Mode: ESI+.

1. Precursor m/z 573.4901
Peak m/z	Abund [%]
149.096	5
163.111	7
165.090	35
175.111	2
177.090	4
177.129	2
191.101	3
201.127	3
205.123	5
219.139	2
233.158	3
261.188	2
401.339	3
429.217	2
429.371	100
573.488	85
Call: Tentative formulas, best first: C37H65O4+ (score 0.78, explains 83%). The first would be C37H64O4 as [M+H]+. Under C37H65O4+: main product ions: 429.371 C29H49O2+, 205.123 C13H17O2+, 177.090 C11H13O2+, 165.090 C10H13O2+, 163.111 C11H15O+, 149.096 C10H13O+. Elutes at 10.2 min.

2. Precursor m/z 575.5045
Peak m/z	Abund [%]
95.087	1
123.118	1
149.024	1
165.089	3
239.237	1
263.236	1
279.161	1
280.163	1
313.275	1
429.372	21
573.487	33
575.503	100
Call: Ion formula probably C37H67O4+. Elutes at 10.2 min.

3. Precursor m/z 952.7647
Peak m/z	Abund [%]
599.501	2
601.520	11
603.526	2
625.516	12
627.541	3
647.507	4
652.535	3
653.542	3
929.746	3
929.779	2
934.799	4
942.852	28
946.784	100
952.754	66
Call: Ion formula probably C57H103NNaO8+. Another ion of the same compound would help confirm this. Elutes at 10.2 min.

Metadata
Run type: pooled QC
Method: QTOF positive mode
Project: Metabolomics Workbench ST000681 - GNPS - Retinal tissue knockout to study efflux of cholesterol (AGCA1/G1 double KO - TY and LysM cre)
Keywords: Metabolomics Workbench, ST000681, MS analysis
